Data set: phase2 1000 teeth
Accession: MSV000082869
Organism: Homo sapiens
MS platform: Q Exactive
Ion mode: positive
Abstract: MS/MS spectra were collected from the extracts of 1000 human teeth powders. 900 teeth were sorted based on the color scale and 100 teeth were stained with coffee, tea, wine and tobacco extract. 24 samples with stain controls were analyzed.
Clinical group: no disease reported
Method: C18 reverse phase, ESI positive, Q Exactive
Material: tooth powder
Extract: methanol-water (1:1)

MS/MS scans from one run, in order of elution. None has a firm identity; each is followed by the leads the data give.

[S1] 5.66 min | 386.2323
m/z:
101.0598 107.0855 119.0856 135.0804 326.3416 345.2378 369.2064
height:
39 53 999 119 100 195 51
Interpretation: C23H32NO4+; most likely C23H28O4 as [M+NH4]+. No structure assigned. Estimated probability 0.75.
Peaks: m/z 107.0855 C8H11+; m/z 119.0856 C9H11+; m/z 135.0804 C9H11O+; m/z 369.2064 C23H29O4+ (NH3 lost)
Chance of each structure for C23H28O4 [M+NH4]+: Cc1cc(C)cc(C2OCC3(CO2)COC(c2cc(C)cc(C)c2)OC3)c1 (13%); Cc1ccc(C2OCC3(CO2)COC(c2ccc(C)cc2C)OC3)c(C)c1 (8%); Cc1ccc(C)c(C2OCC3(CO2)COC(c2cc(C)ccc2C)OC3)c1 (7%); Cc1ccc(C2OCC3(CO2)COC(c2ccc(C)c(C)c2)OC3)cc1C (in silico) (6%); CCc1ccc(C2OCC3(CO2)COC(c2ccc(CC)cc2)OC3)cc1 (in silico) (4%); other (62%)

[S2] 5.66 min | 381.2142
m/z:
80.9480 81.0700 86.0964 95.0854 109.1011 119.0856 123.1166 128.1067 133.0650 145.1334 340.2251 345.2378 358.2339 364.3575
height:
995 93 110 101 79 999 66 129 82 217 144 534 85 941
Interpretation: Mass differences fit HCl to 345.2378. Small ions: 123.1166 C9H15+, 119.0856 C9H11+, 109.1011 C8H13+, 95.0854 C7H11+, 86.0964 C5H12N+, 81.0700 C6H9+. No confident formula. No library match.

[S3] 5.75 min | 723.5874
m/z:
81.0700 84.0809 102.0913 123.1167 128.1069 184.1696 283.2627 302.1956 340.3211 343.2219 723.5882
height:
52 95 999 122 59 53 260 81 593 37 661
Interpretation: Tentative composition C42H79N2O7+. Estimated probability 0.76.
Peaks: m/z 81.0700 C6H9+; m/z 84.0809 C5H10N+; m/z 102.0913 C5H12NO+; m/z 123.1167 C9H15+; m/z 128.1069 C7H14NO+; m/z 184.1696 C11H22NO+; m/z 283.2627 C18H35O2+; m/z 302.1956 C15H28NO5+; m/z 340.3211 C21H42NO2+; m/z 723.5882 C42H79N2O7+ (precursor)

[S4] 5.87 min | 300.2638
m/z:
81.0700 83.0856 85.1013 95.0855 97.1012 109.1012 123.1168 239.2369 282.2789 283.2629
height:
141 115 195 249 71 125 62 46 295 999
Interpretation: Formula candidates: C16H34N3O2+ (88% of fragment height). Top candidate: [M+H]+ of C16H33N3O2. If C16H34N3O2+: main product ions: 123.1168 C9H15+, 109.1012 C8H13+, 97.1012 C7H13+, 95.0855 C7H11+, 85.1013 C6H13+, 83.0856 C6H11+, 81.0700 C6H9+. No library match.

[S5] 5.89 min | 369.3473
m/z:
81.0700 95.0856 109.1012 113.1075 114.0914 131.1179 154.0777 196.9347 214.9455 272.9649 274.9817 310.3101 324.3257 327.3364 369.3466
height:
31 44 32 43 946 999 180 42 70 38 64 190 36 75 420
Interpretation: [M+H]+ of C22H44N2O2; a weak lead is CCCCCCCCCCCCCCCC(=O)NCCCCNC(C)=O or something close to it. The candidate was generated in silico. Class: Carboximidic acids and derivatives. Estimated probability 0.77.
Peaks: m/z 95.0856 C7H11+; m/z 113.1075 C6H13N2+; m/z 114.0914 C6H12NO+; m/z 131.1179 C6H15N2O+; m/z 310.3101 C20H40NO+ (C2H5NO lost); m/z 327.3364 C20H43N2O+ (C2H2O lost); m/z 369.3466 C22H45N2O2+ (precursor)
Chance of each structure for C22H44N2O2 [M+H]+: CCCCCCCCCCCCCCCC(=O)NCCCCNC(C)=O (in silico) (77%); other (23%)

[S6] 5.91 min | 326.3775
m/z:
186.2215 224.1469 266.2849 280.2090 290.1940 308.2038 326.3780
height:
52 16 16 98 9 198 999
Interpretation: Tentative composition C22H48N+.

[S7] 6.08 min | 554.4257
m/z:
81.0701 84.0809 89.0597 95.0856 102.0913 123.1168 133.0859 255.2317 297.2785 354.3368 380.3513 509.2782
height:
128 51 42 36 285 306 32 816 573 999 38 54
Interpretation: Ion formula C28H60NO9+; adduct and structure open. Estimated probability 0.93.
Peaks: m/z 81.0701 C6H9+; m/z 89.0597 C4H9O2+; m/z 123.1168 C9H15+; m/z 255.2317 C16H31O2+; m/z 297.2785 C19H37O2+

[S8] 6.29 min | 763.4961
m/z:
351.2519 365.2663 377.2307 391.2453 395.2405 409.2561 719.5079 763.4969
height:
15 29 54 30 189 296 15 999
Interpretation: C41H72NaO11+; most likely C41H72O11 as [M+Na]+. No structure assigned. Estimated probability 0.83.
Peaks: m/z 365.2663 C20H38NaO4+; m/z 391.2453 C21H36NaO5+; m/z 719.5079 C40H72NaO9+ (CO2 lost); m/z 763.4969 C41H72NaO11+ (precursor)

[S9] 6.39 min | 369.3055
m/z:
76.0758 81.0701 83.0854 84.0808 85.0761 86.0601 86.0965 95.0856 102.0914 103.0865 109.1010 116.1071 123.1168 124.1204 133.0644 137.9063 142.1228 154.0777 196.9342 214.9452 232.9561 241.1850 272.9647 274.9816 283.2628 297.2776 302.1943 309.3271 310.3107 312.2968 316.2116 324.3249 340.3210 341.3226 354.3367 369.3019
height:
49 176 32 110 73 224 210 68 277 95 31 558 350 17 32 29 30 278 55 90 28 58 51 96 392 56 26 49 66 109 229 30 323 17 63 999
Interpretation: Small ions: 123.1168 C9H15+, 109.1010 C8H13+, 103.0865 C4H11N2O+, 95.0856 C7H11+, 86.0965 C5H12N+, 86.0601 C4H8NO+, 85.0761 C4H9N2+, 84.0808 C5H10N+, 83.0854 C6H11+, 81.0701 C6H9+, 76.0758 C3H10NO+. No confident formula. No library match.

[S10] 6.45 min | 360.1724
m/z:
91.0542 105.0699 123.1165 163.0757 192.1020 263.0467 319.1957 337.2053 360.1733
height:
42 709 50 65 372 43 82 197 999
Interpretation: Small ions: 123.1165 C9H15+, 105.0699 C8H9+, 91.0542 C7H7+. Formula candidates: C20H27NO3P+ (70% of fragment height); C21H27ClNO2+ (70% of fragment height). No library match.

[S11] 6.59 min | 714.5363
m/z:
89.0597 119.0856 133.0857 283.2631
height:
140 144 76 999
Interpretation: [M+NH4]+ of C36H72O12; a weak lead is CCCCCCCCCCCCCCCC(=O)OCCOCCOCCOCCOCCOCCOCCOCCOCCOCCO or something close to it. Class: Fatty Acyls. A better scan would help confirm this. Estimated probability 0.68.
Peaks: m/z 89.0597 C4H9O2+; m/z 119.0856 C9H11+; m/z 133.0857 C6H13O3+; m/z 283.2631 C18H35O2+
Chance of each structure for C36H72O12 [M+NH4]+: CCCCCCCCCCCCCCCC(=O)OCCOCCOCCOCCOCCOCCOCCOCCOCCOCCO (68%); other (32%)

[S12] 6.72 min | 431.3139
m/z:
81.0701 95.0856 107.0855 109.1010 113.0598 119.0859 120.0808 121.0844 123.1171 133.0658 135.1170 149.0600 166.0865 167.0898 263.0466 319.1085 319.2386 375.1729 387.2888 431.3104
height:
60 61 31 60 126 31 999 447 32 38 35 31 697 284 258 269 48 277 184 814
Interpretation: Small ions: 120.0808 C8H10N+, 109.1010 C8H13+, 95.0856 C7H11+, 81.0701 C6H9+. No confident formula. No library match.

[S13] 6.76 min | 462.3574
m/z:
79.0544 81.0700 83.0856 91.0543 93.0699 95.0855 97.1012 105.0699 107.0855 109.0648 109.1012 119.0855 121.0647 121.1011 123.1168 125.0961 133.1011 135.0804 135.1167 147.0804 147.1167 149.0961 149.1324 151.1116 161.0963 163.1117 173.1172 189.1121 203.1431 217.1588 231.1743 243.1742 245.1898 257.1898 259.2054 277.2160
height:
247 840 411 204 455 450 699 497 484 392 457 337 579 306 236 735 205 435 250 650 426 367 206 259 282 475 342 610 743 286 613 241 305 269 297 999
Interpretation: Formula candidates: C28H48NO4+ (100% of fragment height). Top candidate: [M+H]+ of C28H47NO4. If C28H48NO4+: fragments: 277.2160 C18H29O2+, 259.2054 C18H27O+, 257.1898 C18H25O+, 245.1898 C17H25O+, 243.1742 C17H23O+, 231.1743 C16H23O+, 217.1588 C15H21O+, 203.1431 C14H19O+, 189.1121 C9H17O4+, 173.1172 C9H17O3+, 163.1117 C11H15O+, 161.0963 C11H13O+, 151.1116 C10H15O+, 149.1324 C11H17+, 149.0961 C10H13O+, 147.1167 C11H15+, 147.0804 C10H11O+, 135.1167 C10H15+, 135.0804 C9H11O+, 133.1011 C10H13+, 125.0961 C8H13O+, 123.1168 C9H15+, 121.1011 C9H13+, 121.0647 C8H9O+, 119.0855 C9H11+, 109.1012 C8H13+, 109.0648 C7H9O+, 107.0855 C8H11+, 105.0699 C8H9+, 97.1012 C7H13+, 95.0855 C7H11+, 93.0699 C7H9+, 91.0543 C7H7+, 83.0856 C6H11+, 81.0700 C6H9+, 79.0544 C6H7+. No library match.

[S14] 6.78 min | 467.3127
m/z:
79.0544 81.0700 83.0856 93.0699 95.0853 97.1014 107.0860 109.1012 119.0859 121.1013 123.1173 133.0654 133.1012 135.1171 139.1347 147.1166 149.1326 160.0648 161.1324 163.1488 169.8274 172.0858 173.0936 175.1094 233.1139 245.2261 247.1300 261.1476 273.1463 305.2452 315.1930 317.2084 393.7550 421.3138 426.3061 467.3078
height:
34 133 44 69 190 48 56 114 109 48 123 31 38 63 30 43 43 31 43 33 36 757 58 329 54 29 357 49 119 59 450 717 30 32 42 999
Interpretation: Small ions: 161.1324 C12H17+, 149.1326 C11H17+, 147.1166 C11H15+, 135.1171 C10H15+, 133.1012 C10H13+, 123.1173 C9H15+, 121.1013 C9H13+, 119.0859 C9H11+, 109.1012 C8H13+, 107.0860 C8H11+, 97.1014 C7H13+, 95.0853 C7H11+, 93.0699 C7H9+, 83.0856 C6H11+, 81.0700 C6H9+. No confident formula. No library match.

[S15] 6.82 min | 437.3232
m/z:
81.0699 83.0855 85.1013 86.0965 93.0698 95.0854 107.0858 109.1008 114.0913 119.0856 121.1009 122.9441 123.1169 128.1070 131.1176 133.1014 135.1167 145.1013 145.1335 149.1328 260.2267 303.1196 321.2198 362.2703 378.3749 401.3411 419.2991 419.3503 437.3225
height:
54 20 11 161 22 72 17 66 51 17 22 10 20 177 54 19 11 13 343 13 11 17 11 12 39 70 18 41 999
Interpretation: Small ions: 133.1014 C10H13+, 123.1169 C9H15+, 121.1009 C9H13+, 109.1008 C8H13+, 95.0854 C7H11+, 93.0698 C7H9+, 86.0965 C5H12N+, 83.0855 C6H11+, 81.0699 C6H9+. No confident formula. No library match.

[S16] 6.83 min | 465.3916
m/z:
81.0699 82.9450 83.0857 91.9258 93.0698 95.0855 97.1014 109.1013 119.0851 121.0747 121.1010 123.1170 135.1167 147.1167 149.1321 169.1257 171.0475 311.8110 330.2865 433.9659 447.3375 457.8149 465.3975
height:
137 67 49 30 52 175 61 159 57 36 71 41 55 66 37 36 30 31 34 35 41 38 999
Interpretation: Small ions: 149.1321 C11H17+, 147.1167 C11H15+, 135.1167 C10H15+, 123.1170 C9H15+, 121.1010 C9H13+, 119.0851 C9H11+, 109.1013 C8H13+, 97.1014 C7H13+, 95.0855 C7H11+, 93.0698 C7H9+, 83.0857 C6H11+, 81.0699 C6H9+. Formula candidates: C29H53O4+ (67% of fragment height). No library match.
